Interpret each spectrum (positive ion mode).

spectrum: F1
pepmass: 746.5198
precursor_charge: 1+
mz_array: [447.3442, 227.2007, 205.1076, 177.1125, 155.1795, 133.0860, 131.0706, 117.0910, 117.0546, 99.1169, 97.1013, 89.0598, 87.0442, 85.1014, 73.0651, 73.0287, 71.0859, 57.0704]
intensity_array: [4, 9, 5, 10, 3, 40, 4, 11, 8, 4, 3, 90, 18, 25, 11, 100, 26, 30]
Ranked ion formulas (unconfirmed): C43H72NO9+ 0.80. The first would be C43H71NO9 as [M+H]+. If C43H72NO9+: assigned ions: 227.2007 C14H27O2+, 205.1076 C9H17O5+, 131.0706 C6H11O3+, 117.0910 C6H13O2+, 117.0546 C5H9O3+, 99.1169 C7H15+, 87.0442 C4H7O2+, 85.1014 C6H13+, 73.0651 C4H9O+, 73.0287 C3H5O2+, 71.0859 C5H11+, 57.0704 C4H9+. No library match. Eluted at 428 s.

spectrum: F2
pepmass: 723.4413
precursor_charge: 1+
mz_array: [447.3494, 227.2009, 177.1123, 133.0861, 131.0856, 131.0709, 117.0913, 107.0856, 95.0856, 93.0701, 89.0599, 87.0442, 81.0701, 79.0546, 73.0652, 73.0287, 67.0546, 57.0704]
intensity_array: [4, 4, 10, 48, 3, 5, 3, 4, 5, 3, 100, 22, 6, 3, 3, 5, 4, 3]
Small ions: 89.0599 C4H9O2+, 87.0442 C4H7O2+, 81.0701 C6H9+, 73.0287 C3H5O2+. Commonly read as 89.0599 (polyethylene glycol unit), though other structures fit. Ranked ion formulas (unconfirmed): C38H63N2O11+ 0.23. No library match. Eluted at 436 s.

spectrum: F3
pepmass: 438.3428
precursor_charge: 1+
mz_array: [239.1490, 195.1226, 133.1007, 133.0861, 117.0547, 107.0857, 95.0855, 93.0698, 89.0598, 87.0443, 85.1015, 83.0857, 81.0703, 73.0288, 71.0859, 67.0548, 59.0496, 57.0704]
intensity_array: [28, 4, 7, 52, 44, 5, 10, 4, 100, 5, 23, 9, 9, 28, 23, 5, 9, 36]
assignment: ["C10H23O6+ (C12H25NO lost)", "C8H19O5+", null, null, "C5H9O3+", "C8H11+", "C7H11+", "C7H9+", "C4H9O2+", "C4H7O2+", "C6H13+", "C6H11+", "C6H9+", "C3H5O2+", "C5H11+", "C5H7+", "C3H7O+", "C4H9+"]
C22H48NO7+; most likely C22H44O7 as [M+NH4]+. No structure assigned. Eluted at 446 s.

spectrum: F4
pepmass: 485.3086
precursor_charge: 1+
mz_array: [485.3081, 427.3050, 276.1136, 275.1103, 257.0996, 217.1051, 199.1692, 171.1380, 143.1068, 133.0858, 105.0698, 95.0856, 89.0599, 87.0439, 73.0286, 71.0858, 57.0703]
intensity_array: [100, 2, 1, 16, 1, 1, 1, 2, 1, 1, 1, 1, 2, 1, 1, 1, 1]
assignment: ["C24H46NaO8+ precursor", null, null, "C10H20NaO7+", "C10H18NaO6+", "C8H18NaO5+", null, "C10H19O2+", null, null, null, null, "C4H9O2+", "C4H7O2+", null, "C5H11+", "C4H9+"]
C24H46NaO8+; most likely C24H46O8 as [M+Na]+. No structure assigned. Class: Carboxylic acids and derivatives. Eluted at 449 s.
Possible structures for C24H46O8 [M+Na]+ (probability): CCCCCCCCCCCCCC(=O)OCCOCCOCCOCCOCC(=O)O (in silico): 0.21 | something else: 0.79

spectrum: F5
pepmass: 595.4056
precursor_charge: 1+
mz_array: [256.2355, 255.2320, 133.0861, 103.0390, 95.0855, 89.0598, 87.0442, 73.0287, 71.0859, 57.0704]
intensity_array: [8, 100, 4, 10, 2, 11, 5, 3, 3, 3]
assignment: [null, "C16H31O2+", null, "C4H7O3+", null, "C4H9O2+", "C4H7O2+", null, null, null]
Tentative composition C30H59O11+. This ion alone may not settle the call. Eluted at 449 s.

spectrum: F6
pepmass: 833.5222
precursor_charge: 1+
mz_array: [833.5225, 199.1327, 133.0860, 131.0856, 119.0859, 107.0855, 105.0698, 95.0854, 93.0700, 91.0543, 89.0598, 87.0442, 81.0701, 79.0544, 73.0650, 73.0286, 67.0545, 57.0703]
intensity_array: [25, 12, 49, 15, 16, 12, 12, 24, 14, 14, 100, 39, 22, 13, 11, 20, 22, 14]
assignment: ["C41H78NaO15+ precursor", "C11H19O3+", null, "C10H11+", "C9H11+", "C8H11+", "C8H9+", "C7H11+", "C7H9+", "C7H7+", "C4H9O2+", "C4H7O2+", "C6H9+", "C6H7+", "C4H9O+", "C3H5O2+", "C5H7+", "C4H9+"]
C41H78NaO15+; most likely C41H78O15 as [M+Na]+. No structure assigned. This ion alone may not settle the call. Eluted at 450 s.

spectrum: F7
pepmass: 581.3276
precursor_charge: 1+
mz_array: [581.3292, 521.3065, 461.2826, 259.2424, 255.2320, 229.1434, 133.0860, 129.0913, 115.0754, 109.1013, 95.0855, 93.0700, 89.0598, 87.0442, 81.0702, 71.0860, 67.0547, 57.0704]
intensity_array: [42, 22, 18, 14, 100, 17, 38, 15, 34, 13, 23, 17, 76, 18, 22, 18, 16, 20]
Neutral losses: C2H4O2 to 521.3065. Ranked ion formulas (unconfirmed): C26H49N2O12+ 0.70. If C26H49N2O12+: fragments: 521.3065 C24H45N2O10+, 259.2424 C19H31+, 255.2320 C16H31O2+, 229.1434 C12H21O4+, 129.0913 C7H13O2+, 115.0754 C6H11O2+, 109.1013 C8H13+, 95.0855 C7H11+, 93.0700 C7H9+, 89.0598 C4H9O2+, 87.0442 C4H7O2+, 81.0702 C6H9+, 71.0860 C5H11+, 67.0547 C5H7+, 57.0704 C4H9+. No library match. Eluted at 454 s.

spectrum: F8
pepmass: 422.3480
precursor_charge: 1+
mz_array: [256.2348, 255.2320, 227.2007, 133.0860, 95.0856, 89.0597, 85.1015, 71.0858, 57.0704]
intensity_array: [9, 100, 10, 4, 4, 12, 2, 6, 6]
Tentative composition C22H48NO6+. Much of the strong signal is not assigned to this ion. Eluted at 455 s.

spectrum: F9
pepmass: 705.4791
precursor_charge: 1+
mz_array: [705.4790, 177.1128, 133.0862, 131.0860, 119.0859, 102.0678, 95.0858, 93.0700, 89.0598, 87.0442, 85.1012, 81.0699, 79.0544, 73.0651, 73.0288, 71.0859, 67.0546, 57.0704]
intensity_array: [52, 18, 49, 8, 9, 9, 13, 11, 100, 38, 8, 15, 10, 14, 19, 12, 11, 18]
Small ions: 131.0860 C10H11+, 119.0859 C9H11+, 95.0858 C7H11+, 93.0700 C7H9+, 89.0598 C4H9O2+, 87.0442 C4H7O2+, 85.1012 C6H13+, 81.0699 C6H9+, 79.0544 C6H7+, 73.0651 C4H9O+, 73.0288 C3H5O2+, 71.0859 C5H11+, 67.0546 C5H7+, 57.0704 C4H9+. Commonly read as 89.0598 (polyethylene glycol unit), though other structures fit. Ranked ion formulas (unconfirmed): C37H69O12+ 0.33. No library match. Eluted at 461 s.

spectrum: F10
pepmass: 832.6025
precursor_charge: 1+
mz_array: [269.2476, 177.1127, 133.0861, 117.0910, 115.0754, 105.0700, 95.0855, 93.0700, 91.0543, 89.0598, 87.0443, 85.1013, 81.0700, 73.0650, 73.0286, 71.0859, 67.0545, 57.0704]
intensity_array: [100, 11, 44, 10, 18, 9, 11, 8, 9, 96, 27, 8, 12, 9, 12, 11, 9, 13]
Small ions: 117.0910 C6H13O2+, 115.0754 C6H11O2+, 105.0700 C8H9+, 95.0855 C7H11+, 93.0700 C7H9+, 91.0543 C7H7+, 89.0598 C4H9O2+, 87.0443 C4H7O2+, 85.1013 C6H13+, 81.0700 C6H9+, 73.0650 C4H9O+, 73.0286 C3H5O2+, 71.0859 C5H11+, 67.0545 C5H7+, 57.0704 C4H9+. Commonly read as 89.0598 (polyethylene glycol unit), though other structures fit. Formula: undetermined. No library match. Eluted at 463 s.

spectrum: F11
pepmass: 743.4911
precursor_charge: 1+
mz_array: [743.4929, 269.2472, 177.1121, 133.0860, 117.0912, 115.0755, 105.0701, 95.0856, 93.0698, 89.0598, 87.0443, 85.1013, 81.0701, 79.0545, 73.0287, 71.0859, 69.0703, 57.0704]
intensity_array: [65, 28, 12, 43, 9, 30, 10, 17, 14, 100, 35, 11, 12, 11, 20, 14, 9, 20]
assignment: ["C38H72NaO12+ precursor", "C17H33O2+", null, null, "C6H13O2+", "C6H11O2+", "C8H9+", "C7H11+", "C7H9+", "C4H9O2+", "C4H7O2+", "C6H13+", "C6H9+", "C6H7+", "C3H5O2+", "C5H11+", "C5H9+", "C4H9+"]
Tentatively CCCCCC=CCC=CCCCCCCCC(=O)OCCOCCOCCOCCOCCOCCOCCOCCOCCOCCO or a related isomer (C38H72O12, [M+Na]+). This ion alone may not settle the call. Eluted at 467 s.

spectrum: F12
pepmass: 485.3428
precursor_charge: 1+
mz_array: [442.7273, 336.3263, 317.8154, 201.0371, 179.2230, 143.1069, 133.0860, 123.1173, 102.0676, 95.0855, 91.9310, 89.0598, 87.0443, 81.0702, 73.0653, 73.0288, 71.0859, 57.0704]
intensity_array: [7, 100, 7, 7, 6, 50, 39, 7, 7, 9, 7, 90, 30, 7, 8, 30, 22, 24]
Small ions: 143.1069 C8H15O2+, 123.1173 C9H15+, 95.0855 C7H11+, 89.0598 C4H9O2+, 87.0443 C4H7O2+, 81.0702 C6H9+, 73.0653 C4H9O+, 73.0288 C3H5O2+, 71.0859 C5H11+, 57.0704 C4H9+. Commonly read as 89.0598 (polyethylene glycol unit), though other structures fit. Formula: undetermined. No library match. Eluted at 487 s.

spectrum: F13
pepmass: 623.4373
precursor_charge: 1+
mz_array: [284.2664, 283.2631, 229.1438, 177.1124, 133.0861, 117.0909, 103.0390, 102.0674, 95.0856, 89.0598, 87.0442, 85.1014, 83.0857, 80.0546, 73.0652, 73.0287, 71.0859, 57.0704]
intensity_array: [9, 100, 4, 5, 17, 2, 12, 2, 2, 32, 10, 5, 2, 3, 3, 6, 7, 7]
assignment: [null, "C18H35O2+", "C12H21O4+", null, null, null, "C4H7O3+", null, null, "C4H9O2+", "C4H7O2+", "C6H13+", null, null, null, "C3H5O2+", "C5H11+", "C4H9+"]
Tentatively CCCCCCCCCCCCCCCC(=O)OCCOCCOCCOCCOCCOCCOCCOCC(=O)O or a related isomer (C32H62O11, [M+H]+). Eluted at 489 s.
Possible structures for C32H62O11 [M+H]+ (probability): CCCCCCCCCCCCCCCC(=O)OCCOCCOCCOCCOCCOCCOCCOCC(=O)O: 0.41 | something else: 0.59

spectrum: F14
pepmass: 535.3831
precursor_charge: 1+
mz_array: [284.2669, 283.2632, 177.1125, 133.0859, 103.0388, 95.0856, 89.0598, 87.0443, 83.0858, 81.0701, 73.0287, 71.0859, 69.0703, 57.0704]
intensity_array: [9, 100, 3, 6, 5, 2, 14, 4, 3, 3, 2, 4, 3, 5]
assignment: [null, "C18H35O2+", null, null, "C4H7O3+", null, "C4H9O2+", null, null, null, null, null, null, "C4H9+"]
Tentatively CCCCCCCCCCCCCCCC(=O)OCCOCCOCCOCCOCCOCC(=O)O or a related isomer (C28H54O9, [M+H]+). Eluted at 492 s.
Possible structures for C28H54O9 [M+H]+ (probability): CCCCCCCCCCCCCCCC(=O)OCCOCCOCCOCCOCCOCC(=O)O: 0.60 | something else: 0.40

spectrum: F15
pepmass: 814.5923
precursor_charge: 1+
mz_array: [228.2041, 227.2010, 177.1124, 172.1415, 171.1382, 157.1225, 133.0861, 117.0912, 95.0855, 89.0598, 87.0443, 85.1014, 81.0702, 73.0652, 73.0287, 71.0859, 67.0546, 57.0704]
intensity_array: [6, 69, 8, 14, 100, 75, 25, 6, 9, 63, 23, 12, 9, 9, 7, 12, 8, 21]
Small ions: 171.1382 C10H19O2+, 157.1225 C9H17O2+, 117.0912 C6H13O2+, 95.0855 C7H11+, 89.0598 C4H9O2+, 87.0443 C4H7O2+, 85.1014 C6H13+, 81.0702 C6H9+, 73.0652 C4H9O+, 73.0287 C3H5O2+, 71.0859 C5H11+, 67.0546 C5H7+, 57.0704 C4H9+. Commonly read as 89.0598 (polyethylene glycol unit), though other structures fit. Formula: undetermined. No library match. Eluted at 511 s.

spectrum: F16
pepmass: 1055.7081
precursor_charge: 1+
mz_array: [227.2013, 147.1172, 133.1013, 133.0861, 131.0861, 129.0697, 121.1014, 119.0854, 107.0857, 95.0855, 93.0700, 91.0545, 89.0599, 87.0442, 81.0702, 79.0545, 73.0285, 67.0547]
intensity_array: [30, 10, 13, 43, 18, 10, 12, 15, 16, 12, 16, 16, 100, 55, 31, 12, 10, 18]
Small ions: 147.1172 C11H15+, 131.0861 C10H11+, 129.0697 C10H9+, 121.1014 C9H13+, 119.0854 C9H11+, 107.0857 C8H11+, 95.0855 C7H11+, 93.0700 C7H9+, 91.0545 C7H7+, 89.0599 C4H9O2+, 87.0442 C4H7O2+, 81.0702 C6H9+, 79.0545 C6H7+, 73.0285 C3H5O2+, 67.0547 C5H7+. Commonly read as 91.0545 (benzyl or tropylium), 89.0599 (polyethylene glycol unit), though other structures fit. Formula: undetermined. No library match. Eluted at 516 s.

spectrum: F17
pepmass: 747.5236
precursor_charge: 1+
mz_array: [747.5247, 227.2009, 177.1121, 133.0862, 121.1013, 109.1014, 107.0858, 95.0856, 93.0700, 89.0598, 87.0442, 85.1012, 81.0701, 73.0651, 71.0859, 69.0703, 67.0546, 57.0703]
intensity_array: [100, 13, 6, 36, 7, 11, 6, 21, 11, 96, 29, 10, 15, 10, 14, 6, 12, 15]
assignment: ["C38H76NaO12+ precursor", "C14H27O2+", null, null, "C9H13+", "C8H13+", "C8H11+", "C7H11+", "C7H9+", "C4H9O2+", "C4H7O2+", "C6H13+", "C6H9+", "C4H9O+", "C5H11+", "C5H9+", "C5H7+", "C4H9+"]
Tentative composition C38H76NaO12+. This ion alone may not settle the call. Eluted at 518 s.

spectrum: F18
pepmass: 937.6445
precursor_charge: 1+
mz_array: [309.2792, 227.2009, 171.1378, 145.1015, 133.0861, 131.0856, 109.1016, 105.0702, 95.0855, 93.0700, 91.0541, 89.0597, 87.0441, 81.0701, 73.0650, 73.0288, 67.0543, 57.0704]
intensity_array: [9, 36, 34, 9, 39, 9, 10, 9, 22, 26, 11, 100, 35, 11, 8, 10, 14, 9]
Small ions: 145.1015 C11H13+, 131.0856 C10H11+, 109.1016 C8H13+, 105.0702 C8H9+, 95.0855 C7H11+, 93.0700 C7H9+, 91.0541 C7H7+, 89.0597 C4H9O2+, 87.0441 C4H7O2+, 81.0701 C6H9+, 73.0650 C4H9O+, 73.0288 C3H5O2+, 67.0543 C5H7+, 57.0704 C4H9+. Commonly read as 89.0597 (polyethylene glycol unit), though other structures fit. Formula: undetermined. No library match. Eluted at 523 s.

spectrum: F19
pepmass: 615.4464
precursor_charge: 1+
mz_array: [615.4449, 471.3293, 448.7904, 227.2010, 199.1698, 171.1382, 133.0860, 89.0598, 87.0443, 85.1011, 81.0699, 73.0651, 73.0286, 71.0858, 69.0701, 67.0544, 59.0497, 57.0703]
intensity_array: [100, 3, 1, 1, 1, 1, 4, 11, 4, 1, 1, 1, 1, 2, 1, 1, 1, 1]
Ranked ion formulas (unconfirmed): C34H63O9+ 0.66. The first would be C34H62O9 as [M+H]+. If C34H63O9+: assigned ions: 227.2010 C14H27O2+, 199.1698 C12H23O2+, 171.1382 C10H19O2+, 87.0443 C4H7O2+, 85.1011 C6H13+, 81.0699 C6H9+, 73.0651 C4H9O+, 73.0286 C3H5O2+, 71.0858 C5H11+, 69.0701 C5H9+, 67.0544 C5H7+, 59.0497 C3H7O+, 57.0703 C4H9+. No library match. Eluted at 525 s.

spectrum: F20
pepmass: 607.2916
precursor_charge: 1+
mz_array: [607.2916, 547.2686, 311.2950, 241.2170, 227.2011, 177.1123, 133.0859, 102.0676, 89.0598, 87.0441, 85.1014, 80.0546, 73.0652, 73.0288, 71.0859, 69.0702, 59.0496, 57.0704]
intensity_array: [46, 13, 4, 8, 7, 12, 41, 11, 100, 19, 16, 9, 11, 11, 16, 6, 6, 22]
Small ions: 89.0598 C4H9O2+, 87.0441 C4H7O2+, 85.1014 C6H13+, 73.0652 C4H9O+, 73.0288 C3H5O2+, 71.0859 C5H11+, 69.0702 C5H9+, 59.0496 C3H7O+, 57.0704 C4H9+. Commonly read as 89.0598 (polyethylene glycol unit), though other structures fit. Ranked ion formulas (unconfirmed): C23H47N2O16+ 0.14; C35H43O9+ 0.09. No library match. Eluted at 531 s.

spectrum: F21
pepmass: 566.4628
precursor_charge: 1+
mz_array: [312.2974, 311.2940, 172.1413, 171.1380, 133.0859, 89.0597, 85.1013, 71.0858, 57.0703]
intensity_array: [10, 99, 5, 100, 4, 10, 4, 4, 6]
assignment: [null, "C20H39O2+", null, "C10H19O2+", null, null, null, "C5H11+", "C4H9+"]
Tentatively CCCCCCCCCCCCCCCCCC(=O)OCCOCCOCCOCCOCCOCCO or a related isomer (C30H60O8, [M+NH4]+). Class: Fatty Acyls. Eluted at 531 s.
Possible structures for C30H60O8 [M+NH4]+ (probability): CCCCCCCCCCCCCCCCCC(=O)OCCOCCOCCOCCOCCOCCO: 0.51 | CCCCCCCCCCCCCCCCC(CCOCCOCCOCCOCCOCCO)C(=O)O: 0.03 | something else: 0.46

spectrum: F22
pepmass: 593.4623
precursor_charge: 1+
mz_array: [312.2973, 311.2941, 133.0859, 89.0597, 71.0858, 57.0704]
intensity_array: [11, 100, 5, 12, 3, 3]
assignment: [null, "C20H39O2+", null, null, null, null]
Tentatively CCCCCCCCCCCCCCCCCC(=O)OCCOCCOCCOCCOCCOCCOCCO or a related isomer (C32H64O9, [M+H]+). Eluted at 532 s.
Possible structures for C32H64O9 [M+H]+ (probability): CCCCCCCCCCCCCCCCCC(=O)OCCOCCOCCOCCOCCOCCOCCO: 0.67 | something else: 0.33

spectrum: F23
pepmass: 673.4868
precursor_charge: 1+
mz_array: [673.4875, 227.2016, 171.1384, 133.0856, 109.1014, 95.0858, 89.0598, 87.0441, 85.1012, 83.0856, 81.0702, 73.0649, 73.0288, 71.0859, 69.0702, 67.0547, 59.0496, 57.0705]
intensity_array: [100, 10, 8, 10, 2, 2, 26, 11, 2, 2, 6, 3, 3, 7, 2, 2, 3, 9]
Ranked ion formulas (unconfirmed): C37H69O10+ 0.72. The first would be C37H68O10 as [M+H]+. If C37H69O10+: fragments: 227.2016 C14H27O2+, 171.1384 C10H19O2+, 109.1014 C8H13+, 95.0858 C7H11+, 87.0441 C4H7O2+, 85.1012 C6H13+, 83.0856 C6H11+, 81.0702 C6H9+, 73.0649 C4H9O+, 73.0288 C3H5O2+, 71.0859 C5H11+, 69.0702 C5H9+, 67.0547 C5H7+, 59.0496 C3H7O+, 57.0705 C4H9+. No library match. Eluted at 539 s.

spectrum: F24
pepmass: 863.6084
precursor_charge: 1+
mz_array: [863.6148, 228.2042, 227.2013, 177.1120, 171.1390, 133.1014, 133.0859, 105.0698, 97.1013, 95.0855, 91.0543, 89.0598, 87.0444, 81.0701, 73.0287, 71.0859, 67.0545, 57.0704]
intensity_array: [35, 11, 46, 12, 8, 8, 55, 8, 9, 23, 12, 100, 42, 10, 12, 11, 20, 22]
Small ions: 105.0698 C8H9+, 97.1013 C7H13+, 95.0855 C7H11+, 91.0543 C7H7+, 89.0598 C4H9O2+, 87.0444 C4H7O2+, 81.0701 C6H9+, 73.0287 C3H5O2+, 71.0859 C5H11+, 67.0545 C5H7+, 57.0704 C4H9+. Commonly read as 89.0598 (polyethylene glycol unit), though other structures fit. Formula: undetermined. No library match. Eluted at 541 s.

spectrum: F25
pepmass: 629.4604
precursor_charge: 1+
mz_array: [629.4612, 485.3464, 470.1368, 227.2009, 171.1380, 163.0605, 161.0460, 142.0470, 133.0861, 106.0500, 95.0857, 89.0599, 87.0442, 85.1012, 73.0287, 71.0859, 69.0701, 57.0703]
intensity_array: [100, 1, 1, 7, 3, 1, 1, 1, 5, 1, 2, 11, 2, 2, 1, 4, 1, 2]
Small ions: 171.1380 C10H19O2+, 163.0605 C6H11O5+, 106.0500 C3H8NO3+, 95.0857 C7H11+, 89.0599 C4H9O2+, 87.0442 C4H7O2+, 85.1012 C6H13+, 73.0287 C3H5O2+, 71.0859 C5H11+, 69.0701 C5H9+, 57.0703 C4H9+. Commonly read as 89.0599 (polyethylene glycol unit), though other structures fit. Ranked ion formulas (unconfirmed): C35H65O9+ 0.20. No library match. Eluted at 542 s.

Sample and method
Organism or sample type: Homo sapiens
Instrument: Q Exactive
Run details: material: feces; method: C18 RP-UHPLC Q Exactive positive; extract: 50% ethanol; swab type: S1
Study: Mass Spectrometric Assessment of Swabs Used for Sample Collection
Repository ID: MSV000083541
